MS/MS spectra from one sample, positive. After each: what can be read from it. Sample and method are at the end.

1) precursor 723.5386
strong (>30%): 540.474 664.468 [C36H68NNaO6P+ (loss of C3H9N)]
medium (5-30%): 146.982 [C2H5NaO4P+]
weak (<5%): 500.482 518.493 723.541 [C39H77N2NaO6P+ (precursor)]
ID: A weak lead: SM 34:2;O2, C39H77N2O6P, [M+Na]+. Elutes at 16.0 min.

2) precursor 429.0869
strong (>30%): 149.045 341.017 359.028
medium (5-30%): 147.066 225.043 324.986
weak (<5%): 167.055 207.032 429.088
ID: Likely siloxane background ion. Elutes at 16.0 min.

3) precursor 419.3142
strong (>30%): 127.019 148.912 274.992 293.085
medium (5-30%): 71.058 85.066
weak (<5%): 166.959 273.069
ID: The ion is C26H43O4+. A better scan would help confirm this. Much of the strong signal is not assigned to this ion. Elutes at 16.1 min.

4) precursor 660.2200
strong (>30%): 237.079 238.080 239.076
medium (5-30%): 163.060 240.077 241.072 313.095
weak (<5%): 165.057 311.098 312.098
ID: Formula candidates: C30H39NNaO14+ 0.11. Elutes at 16.3 min.

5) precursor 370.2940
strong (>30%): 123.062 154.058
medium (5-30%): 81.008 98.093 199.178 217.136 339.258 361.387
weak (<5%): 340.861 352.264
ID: Best ion formula, uncertain: C21H40NO4+. A better scan would help confirm this. Much of the strong signal is not assigned to this ion. Elutes at 16.5 min.

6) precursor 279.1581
strong (>30%): 149.023 [C8H5O3+]
ID: Likely formula C16H22O4 ([M+H]+, ion C16H23O4+). Likely class: Benzene and substituted derivatives. Elutes at 16.5 min.
Chance of each structure for C16H22O4 [M+H]+: Dibutyl phthalate, CCCCOC(=O)c1ccccc1C(=O)OCCCC, p=27% | Diisobutyl phthalate, CC(C)COC(=O)c1ccccc1C(=O)OCC(C)C, p=8% | Octyl hydrogen phthalate, CCCCCCCCOC(=O)c1ccccc1C(=O)O, p=7% | something else, p=58%

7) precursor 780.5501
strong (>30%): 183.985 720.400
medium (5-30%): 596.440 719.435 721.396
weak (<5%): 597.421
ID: Best ion formula, uncertain: C44H79NO8P+. A better scan would help confirm this. Much of the strong signal is not assigned to this ion. Elutes at 16.7 min.

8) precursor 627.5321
strong (>30%): 95.085 [C7H11+] 341.305 [C21H41O3+] 627.535 [C41H71O4+ (precursor)]
medium (5-30%): 91.054 [C7H7+] 93.070 [C7H9+] 105.070 [C8H9+] 109.101 [C8H13+] 119.085 [C9H11+] 133.101 [C10H13+] 203.179 [C15H23+]
ID: Best ion formula, uncertain: C41H71O4+. Elutes at 16.9 min.

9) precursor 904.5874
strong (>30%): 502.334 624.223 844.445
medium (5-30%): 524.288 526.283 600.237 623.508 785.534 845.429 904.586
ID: Best ion formula, uncertain: C47H87NO13P+. Much of the strong signal is not assigned to this ion. Elutes at 17.0 min.

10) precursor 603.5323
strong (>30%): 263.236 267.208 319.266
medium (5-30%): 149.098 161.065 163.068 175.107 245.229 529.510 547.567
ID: Best ion formula, uncertain: C39H71O4+. Elutes at 17.0 min.

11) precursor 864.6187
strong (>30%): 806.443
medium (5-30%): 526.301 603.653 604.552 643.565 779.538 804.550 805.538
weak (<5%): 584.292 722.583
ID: Best ion formula, uncertain: C46H90NO11S+. A better scan would help confirm this. Much of the strong signal is not assigned to this ion. Elutes at 17.1 min.

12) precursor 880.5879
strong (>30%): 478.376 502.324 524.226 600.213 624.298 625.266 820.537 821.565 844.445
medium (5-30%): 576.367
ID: Best ion formula, uncertain: C45H87NO13P+. A better scan would help confirm this. Elutes at 17.1 min.

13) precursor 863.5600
strong (>30%): 146.981 595.468 [C32H68O7P+] 620.474 719.462 744.465 778.534 803.534
medium (5-30%): 525.321 [C25H50O9P+] 573.489 [C37H65O4+] 805.548
ID: Best ion formula, uncertain: C45H84O13P+. A better scan would help confirm this. Elutes at 17.1 min.

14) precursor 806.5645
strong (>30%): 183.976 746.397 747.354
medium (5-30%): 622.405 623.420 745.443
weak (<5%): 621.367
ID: Best ion formula, uncertain: C46H81NO8P+. A better scan would help confirm this. Much of the strong signal is not assigned to this ion. Elutes at 17.3 min.

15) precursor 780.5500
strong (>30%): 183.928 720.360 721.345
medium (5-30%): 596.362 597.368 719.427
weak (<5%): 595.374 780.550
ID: Best ion formula, uncertain: C44H79NO8P+. Much of the strong signal is not assigned to this ion. Elutes at 17.4 min.

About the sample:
MS platform: LTQ Velos ETD
Sample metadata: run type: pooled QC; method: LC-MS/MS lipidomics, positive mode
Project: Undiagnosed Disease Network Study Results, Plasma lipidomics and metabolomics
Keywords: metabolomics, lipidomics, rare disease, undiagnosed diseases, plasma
